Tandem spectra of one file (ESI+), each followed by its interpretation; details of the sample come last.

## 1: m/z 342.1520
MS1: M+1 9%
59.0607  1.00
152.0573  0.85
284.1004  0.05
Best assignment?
Ranked ion formulas (unconfirmed): C12H28N3O4S2+ 0.11. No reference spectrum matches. RT 5.0 min. Collision energy 35.

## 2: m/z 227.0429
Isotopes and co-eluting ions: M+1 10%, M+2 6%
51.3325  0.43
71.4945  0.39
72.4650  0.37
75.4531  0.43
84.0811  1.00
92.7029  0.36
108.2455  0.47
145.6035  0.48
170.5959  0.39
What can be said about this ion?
Ion formula C7H12KN2O4+; adduct and structure open. Another ion of the same compound would help confirm this. Much of the strong signal is not assigned to this ion. RT 5.0 min. Collision energy 35.

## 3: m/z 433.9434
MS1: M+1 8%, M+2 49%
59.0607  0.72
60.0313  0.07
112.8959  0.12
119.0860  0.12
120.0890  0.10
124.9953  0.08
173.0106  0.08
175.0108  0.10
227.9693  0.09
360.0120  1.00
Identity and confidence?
No confident formula. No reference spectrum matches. RT 5.0 min. Collision energy 35.

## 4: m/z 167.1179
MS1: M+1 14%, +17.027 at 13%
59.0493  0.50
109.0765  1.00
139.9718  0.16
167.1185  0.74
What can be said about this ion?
Assigned ions: 109.0765 C6H9N2+, 59.0493 C3H7O+. Likely formula C9H14N2O ([M+H]+, ion C9H15N2O+). RT 5.2 min. Collision energy 35.

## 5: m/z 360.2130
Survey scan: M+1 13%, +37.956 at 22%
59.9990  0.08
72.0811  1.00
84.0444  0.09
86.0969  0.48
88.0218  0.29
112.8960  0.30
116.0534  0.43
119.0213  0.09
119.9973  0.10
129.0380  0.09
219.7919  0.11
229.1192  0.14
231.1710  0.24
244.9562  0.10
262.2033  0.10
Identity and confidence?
Precursor loses C5H7NO3 to 231.1710. Likely formula C16H29N3O6 ([M+H]+, ion C16H30N3O6+). RT 5.3 min. Collision energy 35.

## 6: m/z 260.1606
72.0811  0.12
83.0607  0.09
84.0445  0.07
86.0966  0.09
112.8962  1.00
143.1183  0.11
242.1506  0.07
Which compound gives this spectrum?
Ion formula probably C11H22N3O4+. The call may need more than this one scan. Much of the strong signal is not assigned to this ion. The spectrum may be mixed. RT 5.3 min. Collision energy 35.

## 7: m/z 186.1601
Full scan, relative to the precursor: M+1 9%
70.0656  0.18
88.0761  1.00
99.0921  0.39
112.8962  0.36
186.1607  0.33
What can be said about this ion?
Main product ions: 99.0921 C5H11N2+, 88.0761 C4H10NO+. Likely formula C9H19N3O ([M+H]+, ion C9H20N3O+). RT 5.3 min. Collision energy 35.

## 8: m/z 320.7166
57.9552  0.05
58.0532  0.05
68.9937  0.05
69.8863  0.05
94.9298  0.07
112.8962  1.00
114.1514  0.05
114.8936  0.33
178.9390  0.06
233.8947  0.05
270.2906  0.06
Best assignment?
Reads as inorganic or metal-containing ion. This scan alone may not settle the call. RT 5.3 min. Collision energy 35.

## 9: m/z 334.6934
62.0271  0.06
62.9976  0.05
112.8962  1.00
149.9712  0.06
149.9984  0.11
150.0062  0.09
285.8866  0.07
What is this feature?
Reads as inorganic or metal-containing ion. RT 5.5 min. Collision energy 35.

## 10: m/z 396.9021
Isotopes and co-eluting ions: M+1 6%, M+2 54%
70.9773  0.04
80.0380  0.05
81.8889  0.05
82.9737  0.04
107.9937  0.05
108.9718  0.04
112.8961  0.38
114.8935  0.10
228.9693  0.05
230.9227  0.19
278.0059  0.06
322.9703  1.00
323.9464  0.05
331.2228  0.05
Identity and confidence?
Reads as inorganic or metal-containing ion. RT 5.6 min. Collision energy 35.

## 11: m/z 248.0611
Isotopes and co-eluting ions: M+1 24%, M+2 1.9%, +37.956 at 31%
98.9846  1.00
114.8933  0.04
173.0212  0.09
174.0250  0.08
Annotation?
Tentatively glycero-3-phospho-(1'-glycerol), O=P(O)(OCC(O)CO)OCC(O)CO (C6H15O8P, [M+H]+). The selected precursor is its M+1 isotope peak. RT 5.6 min. Collision energy 35.

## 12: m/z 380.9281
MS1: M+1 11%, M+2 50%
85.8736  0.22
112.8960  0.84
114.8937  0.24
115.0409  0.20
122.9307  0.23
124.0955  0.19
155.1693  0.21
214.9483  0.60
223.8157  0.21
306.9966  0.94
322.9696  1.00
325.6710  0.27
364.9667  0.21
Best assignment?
Reads as inorganic or metal-containing ion. RT 5.6 min. Collision energy 35.

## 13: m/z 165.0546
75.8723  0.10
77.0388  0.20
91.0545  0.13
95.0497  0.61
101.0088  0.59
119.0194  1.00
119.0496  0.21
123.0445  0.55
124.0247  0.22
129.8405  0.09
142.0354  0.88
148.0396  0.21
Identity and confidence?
Precursor loses C2H2O to 123.0445. Ion formula C9H9O3+; adduct and structure open. This scan alone may not settle the call. Much of the strong signal is not assigned to this ion. The spectrum may be mixed. RT 5.6 min. Collision energy 35.

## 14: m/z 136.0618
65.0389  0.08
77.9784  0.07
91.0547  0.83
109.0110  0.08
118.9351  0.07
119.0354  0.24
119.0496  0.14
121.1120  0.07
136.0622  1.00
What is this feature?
Ion formula C5H6N5+; adduct and structure open. The spectrum may be mixed. RT 5.6 min. Collision energy 35.

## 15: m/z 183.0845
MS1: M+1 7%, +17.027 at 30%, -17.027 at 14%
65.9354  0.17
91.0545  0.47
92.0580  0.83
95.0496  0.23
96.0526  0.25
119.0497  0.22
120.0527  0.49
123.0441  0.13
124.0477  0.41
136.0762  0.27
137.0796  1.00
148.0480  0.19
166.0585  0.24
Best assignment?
Precursor loses NH3 to 166.0585, H2O + NH3 to 148.0480, CH2O2 to 137.0796. Ion formula C9H12NO3+; adduct and structure open. The selected precursor is its M+1 isotope peak. RT 5.6 min. Collision energy 35.

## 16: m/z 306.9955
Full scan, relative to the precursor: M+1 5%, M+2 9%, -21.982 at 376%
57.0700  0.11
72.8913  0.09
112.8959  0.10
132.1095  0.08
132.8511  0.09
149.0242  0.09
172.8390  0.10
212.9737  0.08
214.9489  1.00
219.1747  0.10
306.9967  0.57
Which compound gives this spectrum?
Reads as inorganic or metal-containing ion. This scan alone may not settle the call. RT 5.6 min. Collision energy 35.

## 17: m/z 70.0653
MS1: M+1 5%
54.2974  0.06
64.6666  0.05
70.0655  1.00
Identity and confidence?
Ion formula C4H8N+; adduct and structure open. Possibly formed in the source. RT 5.7 min. Collision energy 35.

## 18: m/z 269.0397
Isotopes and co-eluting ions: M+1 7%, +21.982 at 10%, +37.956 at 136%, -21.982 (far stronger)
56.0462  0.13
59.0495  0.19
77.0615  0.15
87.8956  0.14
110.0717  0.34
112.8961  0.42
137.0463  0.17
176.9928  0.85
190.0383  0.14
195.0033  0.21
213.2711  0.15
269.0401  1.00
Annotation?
Ion formula C6H15NaO8P+; adduct and structure open. Another ion of the same compound would help confirm this. RT 5.7 min. Collision energy 35.

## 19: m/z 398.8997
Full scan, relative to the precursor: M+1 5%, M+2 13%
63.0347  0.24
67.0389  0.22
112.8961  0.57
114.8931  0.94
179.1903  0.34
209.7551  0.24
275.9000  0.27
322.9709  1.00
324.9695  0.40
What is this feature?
Reads as inorganic or metal-containing ion. RT 5.7 min. Collision energy 35.

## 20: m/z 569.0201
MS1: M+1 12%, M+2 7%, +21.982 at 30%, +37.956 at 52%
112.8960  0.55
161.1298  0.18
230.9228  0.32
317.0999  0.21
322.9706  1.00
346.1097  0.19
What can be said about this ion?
Reads as inorganic or metal-containing ion. RT 5.7 min. Collision energy 35.

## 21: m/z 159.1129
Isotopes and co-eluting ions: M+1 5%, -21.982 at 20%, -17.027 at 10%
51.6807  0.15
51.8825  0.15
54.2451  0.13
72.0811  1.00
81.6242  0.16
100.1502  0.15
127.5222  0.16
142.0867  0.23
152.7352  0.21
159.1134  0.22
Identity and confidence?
Precursor loses NH3 to 142.0867. Fragment formulas: 142.0867 C7H12NO2+, 72.0811 C4H10N+. Likely formula C7H14N2O2 ([M+H]+, ion C7H15N2O2+). RT 5.7 min. Collision energy 35.

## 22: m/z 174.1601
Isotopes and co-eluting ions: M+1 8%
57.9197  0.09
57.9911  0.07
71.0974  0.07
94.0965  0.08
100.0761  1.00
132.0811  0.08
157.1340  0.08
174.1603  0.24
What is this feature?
Likely formula C8H19N3O ([M+H]+, ion C8H20N3O+). This scan alone may not settle the call. RT 5.9 min. Collision energy 35.
Chance of each structure for C8H19N3O [M+H]+: N-[3-(3-aminopropylamino)propyl]acetamide, CC(=O)NCCCNCCCN (0.30) | other (0.70)

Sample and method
Source: Vibrio cholerae
Instrument: Thermo Fusion Orbitrap
Study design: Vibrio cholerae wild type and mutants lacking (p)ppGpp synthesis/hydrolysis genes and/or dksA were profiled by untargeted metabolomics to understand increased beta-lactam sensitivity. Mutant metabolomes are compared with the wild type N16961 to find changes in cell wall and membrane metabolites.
Method: hilic pos
Strain: N16961 background
Material: bacterial cells
Study: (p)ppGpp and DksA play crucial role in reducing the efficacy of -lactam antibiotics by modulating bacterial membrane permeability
